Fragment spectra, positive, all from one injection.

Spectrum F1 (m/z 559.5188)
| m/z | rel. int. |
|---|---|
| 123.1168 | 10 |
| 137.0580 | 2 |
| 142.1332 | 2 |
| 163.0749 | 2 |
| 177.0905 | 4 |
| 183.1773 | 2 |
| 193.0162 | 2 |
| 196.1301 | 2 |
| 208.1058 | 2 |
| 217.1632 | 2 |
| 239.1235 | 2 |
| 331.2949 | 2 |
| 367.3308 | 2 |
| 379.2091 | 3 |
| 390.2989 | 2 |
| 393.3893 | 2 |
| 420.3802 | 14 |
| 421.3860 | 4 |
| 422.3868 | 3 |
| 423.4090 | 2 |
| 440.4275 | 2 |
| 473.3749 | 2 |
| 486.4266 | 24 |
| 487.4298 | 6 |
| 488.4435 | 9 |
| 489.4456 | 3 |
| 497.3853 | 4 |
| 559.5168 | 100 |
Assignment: No formula scored well. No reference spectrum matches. Eluted at 8.0 min.

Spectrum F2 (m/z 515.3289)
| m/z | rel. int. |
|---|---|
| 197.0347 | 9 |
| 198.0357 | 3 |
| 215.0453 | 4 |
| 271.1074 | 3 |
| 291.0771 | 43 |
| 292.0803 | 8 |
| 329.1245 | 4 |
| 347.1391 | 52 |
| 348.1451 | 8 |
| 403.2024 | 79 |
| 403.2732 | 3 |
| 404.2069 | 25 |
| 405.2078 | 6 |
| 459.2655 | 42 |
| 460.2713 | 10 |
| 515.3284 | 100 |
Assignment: Likely formula C31H47O4P ([M+H]+, ion C31H48O4P+). (p = 0.88). Eluted at 8.0 min.
Chance of each structure for C31H47O4P [M+H]+: CC(=O)CP(=O)(Oc1ccc(C(C)(C)C)cc1C(C)(C)C)Oc1ccc(C(C)(C)C)cc1C(C)(C)C (in silico) 6%; CC(C)(C)c1cc2c(c(C(C)(C)C)c1)OP(=O)(O)Oc1c(cc(C(C)(C)C)cc1C(C)(C)C)CCC2 6%; none of these 88%
Peak formulas, by exact mass: 197.0347 C9H10O3P+; 215.0453 C9H12O4P+; 291.0771 C15H16O4P+; 347.1391 C19H24O4P+; 403.2024 C23H32O4P+; 459.2655 C27H40O4P+ (loss of C4H8); 515.3284 precursor

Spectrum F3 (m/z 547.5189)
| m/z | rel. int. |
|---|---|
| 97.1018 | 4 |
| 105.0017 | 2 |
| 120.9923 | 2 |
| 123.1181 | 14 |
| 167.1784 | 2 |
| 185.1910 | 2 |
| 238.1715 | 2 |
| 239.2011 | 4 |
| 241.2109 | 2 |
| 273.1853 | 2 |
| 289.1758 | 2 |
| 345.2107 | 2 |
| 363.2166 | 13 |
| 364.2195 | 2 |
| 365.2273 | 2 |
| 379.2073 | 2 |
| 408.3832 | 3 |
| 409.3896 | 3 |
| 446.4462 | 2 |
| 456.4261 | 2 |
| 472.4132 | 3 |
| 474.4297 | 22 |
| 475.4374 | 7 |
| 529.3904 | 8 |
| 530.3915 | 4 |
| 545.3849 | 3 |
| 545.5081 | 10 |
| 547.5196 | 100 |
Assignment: Tentative composition C35H67N2O2+. A better scan would help confirm this. Eluted at 8.0 min.

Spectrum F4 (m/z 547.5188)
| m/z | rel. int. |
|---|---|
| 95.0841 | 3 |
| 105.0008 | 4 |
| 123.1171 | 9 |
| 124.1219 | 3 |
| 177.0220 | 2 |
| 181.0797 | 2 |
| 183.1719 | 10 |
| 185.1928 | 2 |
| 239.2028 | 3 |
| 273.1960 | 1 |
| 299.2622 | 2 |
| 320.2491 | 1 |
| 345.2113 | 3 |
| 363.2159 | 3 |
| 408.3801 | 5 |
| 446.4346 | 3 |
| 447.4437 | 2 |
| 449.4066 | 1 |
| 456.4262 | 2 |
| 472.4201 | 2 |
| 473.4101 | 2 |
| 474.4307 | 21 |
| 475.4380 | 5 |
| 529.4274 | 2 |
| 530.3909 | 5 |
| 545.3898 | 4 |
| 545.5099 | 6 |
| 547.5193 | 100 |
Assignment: Tentative composition C35H67N2O2+. A better scan would help confirm this. Eluted at 8.1 min.

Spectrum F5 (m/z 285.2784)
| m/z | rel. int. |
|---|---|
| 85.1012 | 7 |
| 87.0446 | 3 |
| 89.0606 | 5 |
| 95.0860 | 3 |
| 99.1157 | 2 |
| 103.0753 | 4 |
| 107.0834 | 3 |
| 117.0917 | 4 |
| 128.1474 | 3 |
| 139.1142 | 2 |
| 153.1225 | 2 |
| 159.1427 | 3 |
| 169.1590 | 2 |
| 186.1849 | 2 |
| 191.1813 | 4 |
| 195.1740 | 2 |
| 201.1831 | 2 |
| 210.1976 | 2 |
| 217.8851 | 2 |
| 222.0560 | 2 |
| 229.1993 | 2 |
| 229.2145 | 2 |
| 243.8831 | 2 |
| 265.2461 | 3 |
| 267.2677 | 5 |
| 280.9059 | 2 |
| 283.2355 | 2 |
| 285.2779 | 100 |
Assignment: Ion formula C18H37O2+; adduct and structure open. Eluted at 8.1 min.

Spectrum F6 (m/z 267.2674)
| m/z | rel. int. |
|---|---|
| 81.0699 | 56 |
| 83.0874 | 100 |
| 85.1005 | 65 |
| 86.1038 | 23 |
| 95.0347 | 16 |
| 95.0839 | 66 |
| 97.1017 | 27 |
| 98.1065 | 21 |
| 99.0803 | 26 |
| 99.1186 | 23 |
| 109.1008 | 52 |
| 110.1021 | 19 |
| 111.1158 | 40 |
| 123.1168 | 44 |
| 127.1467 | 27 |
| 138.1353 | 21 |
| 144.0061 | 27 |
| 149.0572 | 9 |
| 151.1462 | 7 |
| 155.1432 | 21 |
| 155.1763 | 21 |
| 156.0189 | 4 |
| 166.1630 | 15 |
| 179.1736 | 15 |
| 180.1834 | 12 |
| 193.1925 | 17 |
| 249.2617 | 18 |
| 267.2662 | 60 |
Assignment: Ion formula C18H35O+; adduct and structure open. A better scan would help confirm this. Eluted at 8.1 min.

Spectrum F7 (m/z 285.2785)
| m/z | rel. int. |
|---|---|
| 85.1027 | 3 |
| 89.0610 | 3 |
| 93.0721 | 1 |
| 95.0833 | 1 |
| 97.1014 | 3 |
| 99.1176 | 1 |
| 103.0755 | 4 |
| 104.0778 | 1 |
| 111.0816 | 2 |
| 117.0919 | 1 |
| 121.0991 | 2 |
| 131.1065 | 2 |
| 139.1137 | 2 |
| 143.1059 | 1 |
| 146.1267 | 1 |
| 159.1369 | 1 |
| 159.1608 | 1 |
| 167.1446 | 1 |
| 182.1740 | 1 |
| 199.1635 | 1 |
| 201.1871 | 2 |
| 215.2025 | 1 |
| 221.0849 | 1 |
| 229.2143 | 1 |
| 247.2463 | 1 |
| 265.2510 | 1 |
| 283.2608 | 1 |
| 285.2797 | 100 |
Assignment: Ion formula C18H37O2+; adduct and structure open. A better scan would help confirm this. Eluted at 8.1 min.

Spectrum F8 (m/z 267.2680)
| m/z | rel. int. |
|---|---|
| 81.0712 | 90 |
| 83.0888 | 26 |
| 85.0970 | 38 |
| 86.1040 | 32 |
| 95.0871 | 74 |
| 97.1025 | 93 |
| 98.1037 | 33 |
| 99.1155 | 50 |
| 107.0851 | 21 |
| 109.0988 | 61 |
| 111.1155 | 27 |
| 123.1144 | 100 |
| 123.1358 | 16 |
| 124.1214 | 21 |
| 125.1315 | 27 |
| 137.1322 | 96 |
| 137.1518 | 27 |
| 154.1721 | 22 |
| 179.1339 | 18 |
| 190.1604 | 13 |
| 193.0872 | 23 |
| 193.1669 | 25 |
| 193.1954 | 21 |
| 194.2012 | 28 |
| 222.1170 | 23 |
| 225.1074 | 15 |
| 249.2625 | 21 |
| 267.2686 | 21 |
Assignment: Ion formula C18H35O+; adduct and structure open. A better scan would help confirm this. Much of the strong signal is not assigned to this ion. Eluted at 8.1 min.

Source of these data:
Organism or sample type: Homo sapiens
Acquired on: maXis
Material: saliva
Clinical group: severe dental caries
Method: C18 reverse phase, ESI positive, maXis
Dentition stage: Primary
Extract: methanol-water (4:1)
Project: Children Saliva
Keywords: Saliva Childhood Caries Health
